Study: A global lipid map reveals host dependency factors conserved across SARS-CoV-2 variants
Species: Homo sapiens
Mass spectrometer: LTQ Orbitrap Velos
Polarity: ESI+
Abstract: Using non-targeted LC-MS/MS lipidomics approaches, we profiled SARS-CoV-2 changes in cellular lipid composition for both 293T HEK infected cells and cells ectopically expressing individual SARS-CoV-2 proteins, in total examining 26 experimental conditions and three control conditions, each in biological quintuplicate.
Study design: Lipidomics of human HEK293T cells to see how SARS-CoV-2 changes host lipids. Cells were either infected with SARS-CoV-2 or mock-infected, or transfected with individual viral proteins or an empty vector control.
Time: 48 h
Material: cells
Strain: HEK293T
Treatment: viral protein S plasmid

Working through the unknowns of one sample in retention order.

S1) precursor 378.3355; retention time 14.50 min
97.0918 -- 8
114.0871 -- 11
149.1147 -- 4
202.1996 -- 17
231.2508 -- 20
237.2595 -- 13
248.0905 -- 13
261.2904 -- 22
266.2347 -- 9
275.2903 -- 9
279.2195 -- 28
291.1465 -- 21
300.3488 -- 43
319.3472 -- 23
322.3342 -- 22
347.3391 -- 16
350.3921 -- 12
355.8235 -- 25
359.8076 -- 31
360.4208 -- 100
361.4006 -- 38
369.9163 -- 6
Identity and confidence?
The ion is C22H45NNaO2+. Another ion of the same compound would help confirm this. Some main peaks are unassigned, so the spectrum may be mixed.

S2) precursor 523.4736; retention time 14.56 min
95.0859 -- 41 C7H11+
97.1015 -- 17 C7H13+
109.1016 -- 28 C8H13+
111.1170 -- 9 C8H15+
123.1173 -- 19 C9H15+
125.1323 -- 4 C9H17+
137.1331 -- 8 C10H17+
144.9381 -- 3
198.9645 -- 3
203.8044 -- 3
210.8497 -- 3
211.2067 -- 24 C14H27O+
239.2376 -- 13 C16H31O+
321.0857 -- 3
324.0106 -- 3
407.8123 -- 3
412.6904 -- 3
473.8503 -- 3
518.6009 -- 3
523.4749 -- 100 C33H63O4+ (precursor)
What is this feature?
Ion formula probably C33H63O4+.

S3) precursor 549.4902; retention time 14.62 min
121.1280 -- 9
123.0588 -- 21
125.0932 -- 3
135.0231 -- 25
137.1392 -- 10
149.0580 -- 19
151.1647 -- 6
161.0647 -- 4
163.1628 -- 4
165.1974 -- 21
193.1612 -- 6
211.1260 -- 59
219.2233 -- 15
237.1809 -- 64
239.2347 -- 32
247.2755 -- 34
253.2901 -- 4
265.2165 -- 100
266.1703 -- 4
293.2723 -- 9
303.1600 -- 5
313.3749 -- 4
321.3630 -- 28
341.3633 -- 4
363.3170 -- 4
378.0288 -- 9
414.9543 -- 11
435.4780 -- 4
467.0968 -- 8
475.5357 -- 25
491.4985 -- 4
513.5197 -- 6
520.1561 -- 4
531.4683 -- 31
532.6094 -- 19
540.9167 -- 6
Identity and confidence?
Ion formula probably C35H65O4+. Some main peaks are unassigned, so the spectrum may be mixed.

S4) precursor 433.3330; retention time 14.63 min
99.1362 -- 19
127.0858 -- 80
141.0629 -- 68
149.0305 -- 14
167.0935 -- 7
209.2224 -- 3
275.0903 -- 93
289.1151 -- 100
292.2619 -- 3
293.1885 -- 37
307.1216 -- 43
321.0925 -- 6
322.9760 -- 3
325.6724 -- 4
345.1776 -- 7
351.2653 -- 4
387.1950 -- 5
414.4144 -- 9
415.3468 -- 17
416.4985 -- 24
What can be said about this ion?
Ion formula probably C27H45O4+. This scan alone may not settle the call. Some main peaks are unassigned, so the spectrum may be mixed.

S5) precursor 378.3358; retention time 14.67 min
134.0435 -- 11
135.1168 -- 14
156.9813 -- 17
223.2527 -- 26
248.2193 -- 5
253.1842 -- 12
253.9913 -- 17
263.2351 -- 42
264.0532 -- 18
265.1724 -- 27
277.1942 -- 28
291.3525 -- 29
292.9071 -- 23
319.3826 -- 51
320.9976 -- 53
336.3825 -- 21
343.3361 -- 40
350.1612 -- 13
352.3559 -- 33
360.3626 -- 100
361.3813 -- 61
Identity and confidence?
Ion formula probably C22H45NNaO2+. Another ion of the same compound would help confirm this. Some main peaks are unassigned, so the spectrum may be mixed.

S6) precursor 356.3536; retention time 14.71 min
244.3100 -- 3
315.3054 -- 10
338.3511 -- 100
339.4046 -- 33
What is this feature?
The ion is C22H46NO2+. Some main peaks are unassigned, so the spectrum may be mixed.

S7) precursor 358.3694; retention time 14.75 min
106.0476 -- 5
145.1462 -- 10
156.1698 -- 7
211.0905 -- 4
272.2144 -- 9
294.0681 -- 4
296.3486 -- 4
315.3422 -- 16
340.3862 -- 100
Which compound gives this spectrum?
Ion formula probably C22H48NO2+. Some main peaks are unassigned, so the spectrum may be mixed.

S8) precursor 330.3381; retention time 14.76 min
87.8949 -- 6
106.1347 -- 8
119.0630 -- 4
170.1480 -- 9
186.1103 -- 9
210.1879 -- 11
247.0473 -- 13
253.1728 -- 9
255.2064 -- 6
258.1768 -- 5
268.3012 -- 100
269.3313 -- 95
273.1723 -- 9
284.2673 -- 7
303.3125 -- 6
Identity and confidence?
The ion is C20H44NO2+.

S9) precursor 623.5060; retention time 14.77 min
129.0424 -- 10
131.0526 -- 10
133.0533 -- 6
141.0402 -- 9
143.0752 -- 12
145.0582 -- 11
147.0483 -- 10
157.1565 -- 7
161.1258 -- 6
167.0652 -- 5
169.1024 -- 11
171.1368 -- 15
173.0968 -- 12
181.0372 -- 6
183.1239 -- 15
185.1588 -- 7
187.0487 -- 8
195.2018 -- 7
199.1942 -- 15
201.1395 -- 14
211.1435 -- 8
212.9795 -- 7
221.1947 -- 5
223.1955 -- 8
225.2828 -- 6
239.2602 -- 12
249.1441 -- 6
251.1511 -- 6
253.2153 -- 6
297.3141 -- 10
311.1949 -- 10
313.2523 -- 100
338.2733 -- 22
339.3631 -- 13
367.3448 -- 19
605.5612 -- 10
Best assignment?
The ion is C41H67O4+. This scan alone may not settle the call.

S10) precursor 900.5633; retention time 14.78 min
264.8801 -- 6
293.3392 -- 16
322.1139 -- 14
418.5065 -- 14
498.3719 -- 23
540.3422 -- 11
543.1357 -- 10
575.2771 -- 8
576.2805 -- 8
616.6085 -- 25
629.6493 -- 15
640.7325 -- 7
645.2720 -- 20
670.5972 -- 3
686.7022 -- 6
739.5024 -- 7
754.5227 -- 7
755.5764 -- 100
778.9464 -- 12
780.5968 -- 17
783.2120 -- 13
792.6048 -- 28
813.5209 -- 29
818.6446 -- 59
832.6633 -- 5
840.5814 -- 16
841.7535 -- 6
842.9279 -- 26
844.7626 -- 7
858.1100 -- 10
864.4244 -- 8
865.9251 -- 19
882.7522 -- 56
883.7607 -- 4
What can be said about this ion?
Ion formula probably C47H83NO13P+. This scan alone may not settle the call.

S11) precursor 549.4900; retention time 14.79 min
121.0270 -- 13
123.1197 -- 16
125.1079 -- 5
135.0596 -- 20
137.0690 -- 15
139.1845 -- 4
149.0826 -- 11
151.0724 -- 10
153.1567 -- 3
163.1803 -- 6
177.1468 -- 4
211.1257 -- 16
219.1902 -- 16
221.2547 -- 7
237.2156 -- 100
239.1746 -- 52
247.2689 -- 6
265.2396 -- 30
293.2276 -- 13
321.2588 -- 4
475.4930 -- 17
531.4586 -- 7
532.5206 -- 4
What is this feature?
The ion is C35H65O4+. This scan alone may not settle the call. Some main peaks are unassigned, so the spectrum may be mixed.

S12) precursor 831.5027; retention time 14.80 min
283.0172 -- 100
549.5625 -- 33 C37H73O2+
571.5137 -- 27
589.6336 -- 3
645.6581 -- 3
Which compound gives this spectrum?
C41H77NaO13P+; most likely C41H77O13P as [M+Na]+. No structure assigned. Class: Glycerophospholipids. This scan alone may not settle the call.

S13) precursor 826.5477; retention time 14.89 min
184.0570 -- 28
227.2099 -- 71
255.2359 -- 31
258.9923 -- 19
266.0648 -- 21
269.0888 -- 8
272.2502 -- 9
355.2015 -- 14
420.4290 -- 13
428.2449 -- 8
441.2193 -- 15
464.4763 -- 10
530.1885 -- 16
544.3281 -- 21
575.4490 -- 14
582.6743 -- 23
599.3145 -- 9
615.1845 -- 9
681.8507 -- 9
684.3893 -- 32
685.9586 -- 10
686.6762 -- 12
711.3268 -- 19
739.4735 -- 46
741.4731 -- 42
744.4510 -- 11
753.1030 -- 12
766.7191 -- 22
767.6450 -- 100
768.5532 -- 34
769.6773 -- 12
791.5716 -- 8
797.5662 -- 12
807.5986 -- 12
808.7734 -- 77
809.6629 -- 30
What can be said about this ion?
Ion formula probably C41H81NO13P+. Another ion of the same compound would help confirm this.

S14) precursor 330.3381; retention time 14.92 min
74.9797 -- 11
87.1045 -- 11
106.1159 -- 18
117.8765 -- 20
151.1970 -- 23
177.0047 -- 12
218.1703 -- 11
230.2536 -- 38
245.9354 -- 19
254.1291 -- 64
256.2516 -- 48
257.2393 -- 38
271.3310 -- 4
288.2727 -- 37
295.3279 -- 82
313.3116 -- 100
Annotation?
The ion is C20H44NO2+. Some main peaks are unassigned, so the spectrum may be mixed.

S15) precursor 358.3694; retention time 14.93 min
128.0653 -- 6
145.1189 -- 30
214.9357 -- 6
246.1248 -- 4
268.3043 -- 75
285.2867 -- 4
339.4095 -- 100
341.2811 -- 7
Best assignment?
Ion formula probably C22H48NO2+. Some main peaks are unassigned, so the spectrum may be mixed.

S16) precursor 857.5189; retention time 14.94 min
282.9468 -- 100 C4H5NaO11P+
575.5037 -- 37 C35H68NaO4+
597.4722 -- 46 C33H66NaO7+
615.5065 -- 7
671.5026 -- 5
672.5015 -- 4
769.5562 -- 5
Annotation?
Probably PI 34:2, C43H79O13P, as [M+Na]+. This scan alone may not settle the call.
